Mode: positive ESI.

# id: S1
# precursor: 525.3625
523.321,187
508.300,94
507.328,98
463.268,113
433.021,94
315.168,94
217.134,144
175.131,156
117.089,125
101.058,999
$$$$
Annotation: Tentative composition C26H53O10+. Some main peaks are unassigned, so the spectrum may be mixed. RT 6.0 min.

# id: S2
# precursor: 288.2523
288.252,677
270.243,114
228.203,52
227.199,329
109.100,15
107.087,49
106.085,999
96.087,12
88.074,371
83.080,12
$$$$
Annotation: Composition C16H34NO3+; not identified further. This scan alone may not settle the call. Some main peaks are unassigned, so the spectrum may be mixed. RT 6.1 min.

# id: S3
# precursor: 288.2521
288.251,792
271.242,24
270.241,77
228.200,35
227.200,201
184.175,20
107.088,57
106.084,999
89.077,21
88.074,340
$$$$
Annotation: Tentative composition C16H34NO3+. This scan alone may not settle the call. RT 6.2 min.

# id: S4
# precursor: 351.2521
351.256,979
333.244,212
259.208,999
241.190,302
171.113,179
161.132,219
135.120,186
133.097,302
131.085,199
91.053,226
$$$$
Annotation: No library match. Formula: undetermined. Small ions: 161.132 C12H17+, 131.085 C10H11+. RT 6.2 min.

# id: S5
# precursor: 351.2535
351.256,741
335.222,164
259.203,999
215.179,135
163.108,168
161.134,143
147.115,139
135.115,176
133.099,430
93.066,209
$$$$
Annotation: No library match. Formula: undetermined. RT 6.3 min.

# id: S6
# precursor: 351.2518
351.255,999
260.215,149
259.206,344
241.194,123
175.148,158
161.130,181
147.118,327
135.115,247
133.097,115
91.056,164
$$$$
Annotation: Ion C21H35O4+, likely [M+H]+ of C21H34O4; structure open. RT 6.3 min.

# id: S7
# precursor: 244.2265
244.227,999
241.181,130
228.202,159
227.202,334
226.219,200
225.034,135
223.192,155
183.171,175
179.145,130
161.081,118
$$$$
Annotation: Composition C14H30NO2+; not identified further. RT 6.3 min.

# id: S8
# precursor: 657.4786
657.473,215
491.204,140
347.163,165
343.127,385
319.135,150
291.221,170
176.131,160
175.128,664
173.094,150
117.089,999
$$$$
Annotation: Tentative composition C33H69O12+. This scan alone may not settle the call. Some main peaks are unassigned, so the spectrum may be mixed. RT 6.3 min.

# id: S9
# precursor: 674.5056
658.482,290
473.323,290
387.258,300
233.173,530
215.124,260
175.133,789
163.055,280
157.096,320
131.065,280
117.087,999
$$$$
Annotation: Tentative composition C33H72NO12+. Another ion of the same compound would help confirm this. RT 6.3 min.

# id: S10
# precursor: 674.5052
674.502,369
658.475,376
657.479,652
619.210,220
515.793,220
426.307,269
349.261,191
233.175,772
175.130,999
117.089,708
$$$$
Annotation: Tentative composition C33H72NO12+. Another ion of the same compound would help confirm this. RT 6.4 min.

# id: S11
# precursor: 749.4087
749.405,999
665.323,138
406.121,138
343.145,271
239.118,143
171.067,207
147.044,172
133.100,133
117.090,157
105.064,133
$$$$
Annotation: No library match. Formula: undetermined. RT 6.4 min.

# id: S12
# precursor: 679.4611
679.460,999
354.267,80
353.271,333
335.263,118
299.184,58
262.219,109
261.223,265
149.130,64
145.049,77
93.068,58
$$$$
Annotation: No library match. Formula: undetermined. RT 6.4 min.

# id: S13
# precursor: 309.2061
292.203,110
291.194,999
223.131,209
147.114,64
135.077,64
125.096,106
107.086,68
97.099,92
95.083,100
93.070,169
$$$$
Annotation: Tentative composition C18H29O4+. (p = 0.87). RT 6.5 min.

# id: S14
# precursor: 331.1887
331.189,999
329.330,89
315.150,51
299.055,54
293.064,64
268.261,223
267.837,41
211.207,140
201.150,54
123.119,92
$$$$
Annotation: Tentative composition C18H28NaO4+. Another ion of the same compound would help confirm this. RT 6.5 min.

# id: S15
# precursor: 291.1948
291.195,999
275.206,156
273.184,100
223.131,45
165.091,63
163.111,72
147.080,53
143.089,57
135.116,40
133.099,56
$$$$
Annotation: Tentative composition C18H27O3+. RT 6.5 min.

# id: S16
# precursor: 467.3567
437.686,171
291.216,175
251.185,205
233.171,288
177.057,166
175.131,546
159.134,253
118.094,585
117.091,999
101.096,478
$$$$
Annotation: Tentative composition C24H51O8+. Some main peaks are unassigned, so the spectrum may be mixed. RT 6.5 min.

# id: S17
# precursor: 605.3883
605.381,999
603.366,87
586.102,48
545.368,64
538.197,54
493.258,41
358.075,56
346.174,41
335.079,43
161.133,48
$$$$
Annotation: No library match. Formula: undetermined. Neutral losses: C2H4O2 to 545.368. Small ions: 161.133 C12H17+. RT 6.6 min.

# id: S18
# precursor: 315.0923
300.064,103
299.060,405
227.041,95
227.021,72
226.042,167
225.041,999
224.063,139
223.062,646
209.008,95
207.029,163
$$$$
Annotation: Likely siloxane background ion. (p = 0.95). RT 6.6 min.

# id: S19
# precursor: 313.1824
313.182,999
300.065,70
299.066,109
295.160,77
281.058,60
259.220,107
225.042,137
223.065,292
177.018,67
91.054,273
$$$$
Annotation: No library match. Formula: undetermined. Small ions: 91.054 C7H7+. Often a marker: 91.054 (benzyl or tropylium); isomers are possible. RT 6.7 min.

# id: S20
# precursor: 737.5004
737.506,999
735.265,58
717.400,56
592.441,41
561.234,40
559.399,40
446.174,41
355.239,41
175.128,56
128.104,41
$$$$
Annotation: Composition C36H74NaO13+; not identified further. Another ion of the same compound would help confirm this. RT 6.8 min.

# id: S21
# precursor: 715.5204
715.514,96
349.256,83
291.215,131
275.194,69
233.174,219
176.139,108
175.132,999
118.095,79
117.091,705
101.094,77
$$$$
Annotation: [M+H]+ of C36H74O13; best candidate, uncertain: PPG (12), CC(O)COC(C)COC(C)COC(C)COC(C)COC(C)COC(C)COC(C)COC(C)COC(C)COC(C)COC(C)CO. Class: Organooxygen compounds. (p = 0.69). RT 6.8 min.
Structure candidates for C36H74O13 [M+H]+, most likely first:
PPG (12), CC(O)COC(C)COC(C)COC(C)COC(C)COC(C)COC(C)COC(C)COC(C)COC(C)COC(C)COC(C)CO 0.69
not listed 0.31

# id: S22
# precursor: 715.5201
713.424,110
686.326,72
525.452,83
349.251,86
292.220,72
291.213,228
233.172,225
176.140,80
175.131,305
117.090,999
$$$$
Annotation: [M+H]+ of C36H74O13; best candidate, uncertain: PPG (12), CC(O)COC(C)COC(C)COC(C)COC(C)COC(C)COC(C)COC(C)COC(C)COC(C)COC(C)COC(C)CO. Class: Organooxygen compounds. This scan alone may not settle the call. (p = 0.58). RT 6.8 min.
Structure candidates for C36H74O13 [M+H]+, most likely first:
PPG (12), CC(O)COC(C)COC(C)COC(C)COC(C)COC(C)COC(C)COC(C)COC(C)COC(C)COC(C)COC(C)CO 0.58
not listed 0.42

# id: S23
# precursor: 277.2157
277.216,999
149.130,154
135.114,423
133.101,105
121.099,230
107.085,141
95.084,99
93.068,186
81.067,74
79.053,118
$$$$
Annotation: Composition C18H29O2+; not identified further. This scan alone may not settle the call. RT 6.9 min.

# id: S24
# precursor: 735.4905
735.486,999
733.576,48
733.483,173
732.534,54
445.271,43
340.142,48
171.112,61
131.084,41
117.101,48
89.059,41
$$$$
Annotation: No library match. Formula: undetermined. Small ions: 117.101 C5H13N2O+, 89.059 C4H9O2+. Often a marker: 89.059 (polyethylene glycol unit); isomers are possible. RT 7.0 min.

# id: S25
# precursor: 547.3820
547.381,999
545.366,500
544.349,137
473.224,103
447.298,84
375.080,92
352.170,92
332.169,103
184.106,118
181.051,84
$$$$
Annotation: Tentative composition C27H56NaO9+. Another ion of the same compound would help confirm this. RT 7.0 min.

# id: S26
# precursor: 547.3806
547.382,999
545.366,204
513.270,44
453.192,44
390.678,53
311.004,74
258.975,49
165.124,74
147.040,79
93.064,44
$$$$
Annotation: Tentative composition C27H56NaO9+. Another ion of the same compound would help confirm this. RT 7.1 min.

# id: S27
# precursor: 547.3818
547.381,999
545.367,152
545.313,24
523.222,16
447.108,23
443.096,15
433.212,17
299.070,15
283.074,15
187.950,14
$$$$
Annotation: Tentative composition C27H56NaO9+. Another ion of the same compound would help confirm this. RT 7.1 min.

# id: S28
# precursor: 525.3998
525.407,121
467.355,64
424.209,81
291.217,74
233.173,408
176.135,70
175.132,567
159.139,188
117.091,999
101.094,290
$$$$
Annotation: Tentative composition C27H57O9+. (p = 0.58). RT 7.1 min.
Structure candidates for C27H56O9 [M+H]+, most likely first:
CCCOC(C)COC(C)COC(C)COC(C)COC(C)COC(C)COC(C)COC(C)CO 0.31
not listed 0.69

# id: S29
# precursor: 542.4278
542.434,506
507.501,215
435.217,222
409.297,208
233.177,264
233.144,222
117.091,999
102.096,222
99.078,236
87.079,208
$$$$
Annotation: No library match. Formula: undetermined. RT 7.1 min.

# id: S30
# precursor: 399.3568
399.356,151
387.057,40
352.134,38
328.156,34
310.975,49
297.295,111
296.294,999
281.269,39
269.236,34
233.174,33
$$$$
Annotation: [M+H]+ of C23H46N2O3; probably pendecamaine, CCCCCCCCCCCCCCCC(=O)NCCC[N+](C)(C)CC(=O)[O-] or a near isomer. Class: Carboxylic acids and derivatives. (p = 0.76). RT 7.2 min.
Structure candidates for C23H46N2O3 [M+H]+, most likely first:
pendecamaine, CCCCCCCCCCCCCCCC(=O)NCCC[N+](C)(C)CC(=O)[O-] 0.76
not listed 0.24

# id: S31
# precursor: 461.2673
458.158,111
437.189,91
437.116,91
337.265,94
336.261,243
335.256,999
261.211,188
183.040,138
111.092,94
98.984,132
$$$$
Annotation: Tentative composition C23H42O7P+. (p = 0.59). RT 7.2 min.
Structure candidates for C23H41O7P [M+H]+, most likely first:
CCC=CCC=CCC=CCCCCCCCC(=O)OCC(O)COP(=O)(O)OCC 0.38
CCCCCC=CCC=CCC=CCCCCC(=O)OCC(O)COP(=O)(O)OCC 0.09
not listed 0.53

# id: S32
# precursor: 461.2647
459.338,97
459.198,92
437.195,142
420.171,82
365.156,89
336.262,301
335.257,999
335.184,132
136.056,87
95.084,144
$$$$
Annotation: Ion C23H42O7P+, likely [M+H]+ of C23H41O7P; structure open. This scan alone may not settle the call. (p = 0.76). RT 7.2 min.
Structure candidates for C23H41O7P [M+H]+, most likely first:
CCC=CCC=CCC=CCCCCCCCC(=O)OCC(O)COP(=O)(O)OCC 0.22
CCCCCC=CCC=CCC=CCCCCC(=O)OCC(O)COP(=O)(O)OCC 0.17
not listed 0.61

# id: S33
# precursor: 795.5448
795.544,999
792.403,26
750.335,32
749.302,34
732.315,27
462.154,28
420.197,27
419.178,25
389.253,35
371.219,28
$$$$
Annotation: Tentative composition C39H80NaO14+. Another ion of the same compound would help confirm this. RT 7.3 min.

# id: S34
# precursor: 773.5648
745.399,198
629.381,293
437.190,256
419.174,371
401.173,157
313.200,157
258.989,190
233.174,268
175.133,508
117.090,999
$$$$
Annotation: Tentative composition C39H81O14+. This scan alone may not settle the call. (p = 0.73). RT 7.3 min.
Structure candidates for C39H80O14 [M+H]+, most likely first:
CC(O)COC(C)COC(C)COC(C)COC(C)COC(C)COC(C)COC(C)COC(C)COC(C)COC(C)COC(C)COC(C)CO 0.24
not listed 0.76

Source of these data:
Instrument: maXis 4G
Run details: run type: blank
Study: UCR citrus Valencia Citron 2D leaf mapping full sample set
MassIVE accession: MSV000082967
